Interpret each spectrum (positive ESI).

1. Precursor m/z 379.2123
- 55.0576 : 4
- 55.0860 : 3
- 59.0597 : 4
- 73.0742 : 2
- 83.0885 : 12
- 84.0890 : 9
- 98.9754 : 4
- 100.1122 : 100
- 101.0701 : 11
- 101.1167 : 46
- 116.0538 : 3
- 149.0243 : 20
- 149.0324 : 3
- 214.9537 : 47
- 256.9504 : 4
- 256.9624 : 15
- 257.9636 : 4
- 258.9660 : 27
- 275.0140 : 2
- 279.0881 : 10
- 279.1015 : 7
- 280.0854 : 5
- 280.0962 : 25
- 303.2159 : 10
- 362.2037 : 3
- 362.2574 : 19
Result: Tentative composition C22H27N4O2+. RT = 1.2 min

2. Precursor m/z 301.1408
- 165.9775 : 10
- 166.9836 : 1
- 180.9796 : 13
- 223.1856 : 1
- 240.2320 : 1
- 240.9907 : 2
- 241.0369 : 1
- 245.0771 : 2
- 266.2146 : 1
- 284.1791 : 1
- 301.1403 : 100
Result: Tentative composition C16H22NaO4+. RT = 1.2 min

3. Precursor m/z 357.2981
- 55.0531 : 3 C4H7+
- 57.0711 : 1
- 59.0656 : 6
- 69.0717 : 4
- 71.0877 : 4
- 81.0785 : 3
- 83.0866 : 3 C6H11+
- 83.0988 : 1
- 93.0675 : 1
- 95.0889 : 9
- 97.0599 : 2
- 97.0723 : 4
- 97.1003 : 1
- 107.0852 : 1
- 109.1020 : 5 C8H13+
- 109.1160 : 2
- 121.1008 : 12 C9H13+
- 121.1126 : 5
- 123.1156 : 1
- 125.1353 : 1
- 135.1167 : 15 C10H15+
- 149.1294 : 7
- 165.1620 : 5
- 177.1634 : 2 C13H21+
- 185.1555 : 1
- 236.9722 : 2
- 237.0102 : 1
- 247.2374 : 24
- 247.2539 : 12
- 265.2519 : 44 C18H33O+ (C3H8O3 lost)
- 283.2618 : 9 C18H35O2+ (C3H6O2 lost)
- 339.2699 : 2
- 339.2913 : 43 C21H39O3+ (H2O lost)
- 340.2492 : 5
- 340.3560 : 12
- 357.2971 : 100 C21H41O4+ (precursor)
Result: C21H41O4+; most likely C21H40O4 as [M+H]+. No structure assigned. Class: Glycerolipids. This scan alone may not settle the call. RT = 1.3 min

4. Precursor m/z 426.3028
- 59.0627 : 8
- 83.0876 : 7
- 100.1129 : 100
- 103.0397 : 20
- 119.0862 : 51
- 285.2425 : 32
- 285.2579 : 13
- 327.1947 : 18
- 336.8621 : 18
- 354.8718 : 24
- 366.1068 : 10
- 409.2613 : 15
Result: Low-mass fragments fit 119.0862 C9H11+, 100.1129 C6H14N+. Formula candidates: C24H44NO3S+ (score 0.35, explains 61%). RT = 1.2 min

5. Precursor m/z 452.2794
- 62.0629 : 1
- 83.0863 : 1
- 97.0632 : 1
- 109.1003 : 1
- 135.1157 : 2
- 137.1288 : 1
- 198.0493 : 1
- 216.0692 : 1
- 219.2087 : 2
- 239.1498 : 1
- 280.2581 : 2
- 280.2765 : 2
- 310.2747 : 2
- 311.2571 : 100 C19H35O3+
- 391.2221 : 3
- 434.2638 : 14 C21H41NO6P+ (H2O lost)
- 435.3684 : 2
- 452.2756 : 87 C21H43NO7P+ (precursor)
Result: A weak lead: LPE 16:1, C21H42NO7P, [M+H]+. RT = 1.2 min

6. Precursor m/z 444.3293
- 59.0664 : 8
- 71.0890 : 3
- 85.0309 : 12
- 86.0316 : 4
- 89.0624 : 10
- 95.0928 : 2
- 121.0643 : 13 C8H9O+
- 133.0873 : 8
- 165.0906 : 11 C10H13O2+
- 165.1063 : 3
- 177.1193 : 5
- 209.1198 : 3
- 233.1929 : 14
- 277.2188 : 13
- 299.1479 : 5
- 315.1781 : 60 C16H27O6+ (*c1ccc(OCCOCCOCCOCCOCCO)cc1)
- 315.2651 : 5
- 347.3142 : 13 C20H43O4+ (C4H3NO2 lost)
- 387.2771 : 3
- 399.2505 : 27
- 409.3296 : 3
- 427.3038 : 100 C24H43O6+ (NH3 lost)
Result: Likely CC(C)(C)CC(C)(C)c1ccc(OCCOCCOCCOCCOCCO)cc1 (C24H42O6, [M+NH4]+). Class: Benzene and substituted derivatives. RT = 1.3 min.
Chance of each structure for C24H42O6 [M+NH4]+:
  CC(C)(C)CC(C)(C)c1ccc(OCCOCCOCCOCCOCCO)cc1: 75%
  something else: 25%

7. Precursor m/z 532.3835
- 89.0608 : 2
- 100.1149 : 1
- 119.0513 : 1
- 121.0644 : 2 C8H9O+
- 133.0872 : 5
- 135.0789 : 1
- 147.0758 : 2
- 165.0909 : 2 C10H13O2+
- 177.1094 : 2
- 191.1115 : 1
- 209.1105 : 2
- 221.1381 : 1
- 233.1884 : 7 C16H25O+
- 259.2095 : 1
- 271.1459 : 1
- 277.2196 : 7
- 303.2330 : 1
- 321.2454 : 2
- 351.1743 : 1
- 403.2288 : 13
- 409.2921 : 1
- 413.1817 : 1
- 428.2545 : 1
- 452.4037 : 1
- 464.1291 : 1
- 472.2920 : 1
- 473.2057 : 4
- 476.2569 : 1
- 515.3556 : 31 C28H51O8+ (NH3 lost)
- 532.3845 : 100 C28H54NO8+ (precursor)
Result: [M+NH4]+ of C28H50O8; best candidate, uncertain: CC(C)(C)CC(C)(C)c1ccc(OCCOCCOCCOCCOCCOCCOCCO)cc1. Class: Benzene and substituted derivatives. This scan alone may not settle the call. RT = 1.2 min.
Chance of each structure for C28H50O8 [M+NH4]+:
  CC(C)(C)CC(C)(C)c1ccc(OCCOCCOCCOCCOCCOCCOCCO)cc1: 68%
  CCCCCC(C)(C)c1ccc(OCCOCCOCCOCCOCCOCCOCCO)cc1: 3%
  something else: 29%

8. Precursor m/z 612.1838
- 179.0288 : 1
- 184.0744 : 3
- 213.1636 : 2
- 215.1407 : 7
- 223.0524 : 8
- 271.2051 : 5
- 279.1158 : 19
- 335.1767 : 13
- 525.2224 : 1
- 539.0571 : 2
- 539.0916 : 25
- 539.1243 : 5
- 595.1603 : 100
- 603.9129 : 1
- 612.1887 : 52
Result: Precursor loses NH3 to 595.1603. Formula candidates: C29H30N3O12+ (score 0.09, explains 86%). RT = 1.2 min

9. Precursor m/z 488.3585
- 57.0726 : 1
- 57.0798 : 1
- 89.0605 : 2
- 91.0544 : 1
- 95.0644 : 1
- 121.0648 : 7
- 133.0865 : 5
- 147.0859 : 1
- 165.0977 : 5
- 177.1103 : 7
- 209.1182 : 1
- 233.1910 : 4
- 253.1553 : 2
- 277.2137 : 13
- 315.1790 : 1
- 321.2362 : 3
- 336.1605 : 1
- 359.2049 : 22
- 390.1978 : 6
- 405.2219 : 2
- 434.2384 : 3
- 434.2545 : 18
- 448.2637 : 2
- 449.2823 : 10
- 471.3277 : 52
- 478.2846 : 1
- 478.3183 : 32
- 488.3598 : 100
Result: Ion formula C26H50NO7+; adduct and structure open. This scan alone may not settle the call. RT = 1.2 min

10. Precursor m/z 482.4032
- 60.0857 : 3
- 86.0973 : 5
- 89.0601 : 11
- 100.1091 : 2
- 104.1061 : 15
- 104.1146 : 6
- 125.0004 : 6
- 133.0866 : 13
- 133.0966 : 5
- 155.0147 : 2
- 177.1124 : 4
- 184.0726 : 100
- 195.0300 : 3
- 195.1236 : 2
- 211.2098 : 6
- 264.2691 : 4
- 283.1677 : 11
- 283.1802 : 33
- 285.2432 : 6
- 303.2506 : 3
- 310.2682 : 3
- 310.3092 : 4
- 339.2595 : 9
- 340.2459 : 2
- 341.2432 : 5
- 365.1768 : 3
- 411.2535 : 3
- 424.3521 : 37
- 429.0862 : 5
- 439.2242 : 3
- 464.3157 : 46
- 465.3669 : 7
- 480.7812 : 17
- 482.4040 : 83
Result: Low-mass fragments fit 104.1061 C5H14NO+, 89.0601 C4H9O2+. RT = 1.3 min

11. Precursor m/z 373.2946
- 55.0566 : 2
- 60.0815 : 2
- 69.0706 : 2
- 71.0871 : 2
- 81.0703 : 2
- 83.0881 : 2
- 85.0295 : 14 C4H5O2+
- 86.0347 : 5
- 95.0859 : 2
- 97.0697 : 1
- 97.1021 : 2
- 109.1029 : 2
- 111.1157 : 2
- 113.0992 : 1
- 123.1156 : 2
- 135.1157 : 2
- 149.1321 : 2
- 151.1136 : 2
- 151.1506 : 2
- 163.1428 : 2
- 165.1623 : 1
- 179.1461 : 2
- 181.1654 : 1
- 193.1595 : 2
- 207.1704 : 2
- 211.2097 : 1
- 212.2071 : 2
- 235.2401 : 2
- 245.2254 : 3
- 245.2400 : 3
- 253.2556 : 4
- 271.9385 : 3
- 281.2487 : 21 C18H33O2+ (C3H8O3 lost)
- 299.2622 : 4
- 314.2402 : 9
- 355.2854 : 100 C21H39O4+ (H2O lost)
Result: A weak lead: MG 18:1;O, C21H40O5, [M+H]+. RT = 1.3 min

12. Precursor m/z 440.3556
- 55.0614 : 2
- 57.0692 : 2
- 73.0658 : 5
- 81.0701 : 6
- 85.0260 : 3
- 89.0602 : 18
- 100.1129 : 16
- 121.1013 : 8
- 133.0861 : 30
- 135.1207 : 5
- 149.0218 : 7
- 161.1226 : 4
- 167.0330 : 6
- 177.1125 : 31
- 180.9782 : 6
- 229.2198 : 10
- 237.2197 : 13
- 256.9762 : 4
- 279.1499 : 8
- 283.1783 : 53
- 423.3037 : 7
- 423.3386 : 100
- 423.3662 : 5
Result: Ion formula C22H50NO7+; adduct and structure open. This scan alone may not settle the call. RT = 1.2 min

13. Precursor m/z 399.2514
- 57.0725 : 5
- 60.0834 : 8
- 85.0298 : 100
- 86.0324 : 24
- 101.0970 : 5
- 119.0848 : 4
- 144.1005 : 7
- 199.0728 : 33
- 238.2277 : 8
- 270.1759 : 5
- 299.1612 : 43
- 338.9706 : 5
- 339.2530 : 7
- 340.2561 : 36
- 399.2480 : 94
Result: Tri(butoxyethyl)phosphate, CCCCOCCOP(=O)(OCCOCCCC)OCCOCCCC; C18H39O7P, [M+H]+. No standard was run. RT = 1.2 min

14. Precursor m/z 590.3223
- 86.0958 : 1
- 104.1090 : 1
- 133.0833 : 1
- 133.0972 : 1
- 146.9810 : 4 C2H5NaO4P+
- 184.0752 : 1
- 247.2033 : 1
- 291.2296 : 1
- 331.2889 : 1
- 385.2654 : 3
- 385.2881 : 2
- 396.2799 : 3
- 396.2980 : 1
- 398.3216 : 1
- 407.2562 : 9
- 441.3344 : 1
- 447.2506 : 1
- 531.2025 : 1
- 531.2469 : 33 C27H41NaO7P+ (C3H9N lost)
- 555.2933 : 3
- 573.3728 : 1
- 573.3999 : 4
- 581.8878 : 1
- 590.3184 : 100 C30H50NNaO7P+ (precursor)
Result: A weak lead: LPC 22:6, C30H50NO7P, [M+Na]+. RT = 1.3 min

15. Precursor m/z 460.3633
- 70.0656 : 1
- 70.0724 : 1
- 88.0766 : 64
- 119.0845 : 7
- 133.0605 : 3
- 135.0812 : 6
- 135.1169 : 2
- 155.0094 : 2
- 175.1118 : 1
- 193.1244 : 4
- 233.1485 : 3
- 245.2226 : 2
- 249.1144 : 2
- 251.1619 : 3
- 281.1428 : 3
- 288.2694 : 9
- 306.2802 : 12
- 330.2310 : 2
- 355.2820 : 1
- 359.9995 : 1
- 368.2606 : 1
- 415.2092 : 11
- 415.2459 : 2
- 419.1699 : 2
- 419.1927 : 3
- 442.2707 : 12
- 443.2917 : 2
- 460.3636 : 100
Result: Low-mass fragments fit 135.0812 C9H11O+, 88.0766 C4H10NO+. RT = 1.4 min

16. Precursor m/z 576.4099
- 57.0716 : 1
- 89.0592 : 2 C4H9O2+
- 121.0647 : 1 C8H9O+
- 131.0670 : 1
- 133.0847 : 4 C6H13O3+
- 165.0906 : 1
- 177.1106 : 2 C8H17O4+
- 209.1187 : 2 C12H17O3+
- 211.1347 : 1
- 221.1373 : 2 C10H21O5+
- 233.1927 : 4
- 253.1437 : 1
- 265.1579 : 1
- 275.2364 : 1
- 277.2180 : 6 C18H29O2+
- 295.2355 : 1
- 303.2232 : 1
- 313.1357 : 1
- 313.2498 : 2
- 321.2418 : 2
- 359.2045 : 1 C18H31O7+
- 386.0490 : 1
- 387.2883 : 18
- 447.2567 : 5 C22H39O9+
- 479.3878 : 1
- 496.4044 : 1
- 496.4377 : 1
- 515.3605 : 1
- 516.3461 : 1
- 541.2955 : 2
- 559.2688 : 1
- 559.2997 : 3
- 559.3218 : 2
- 559.3826 : 28 C30H55O9+ (NH3 lost)
- 574.5536 : 1
- 576.4086 : 100 C30H58NO9+ (precursor)
Result: [M+NH4]+ of C30H54O9; best candidate, uncertain: Anapoe-X-114, CC(C)(C)CC(C)(C)c1ccc(OCCOCCOCCOCCOCCOCCOCCOCCO)cc1. RT = 1.2 min.
Chance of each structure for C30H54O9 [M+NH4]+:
  Anapoe-X-114, CC(C)(C)CC(C)(C)c1ccc(OCCOCCOCCOCCOCCOCCOCCOCCO)cc1: 59%
  something else: 41%

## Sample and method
Species: Mus musculus
This injection: method: QTOF positive mode; strain: BTBR; treatment: control diet; genotype: wild type; material: sciatic nerve; time: 36 weeks of age
Data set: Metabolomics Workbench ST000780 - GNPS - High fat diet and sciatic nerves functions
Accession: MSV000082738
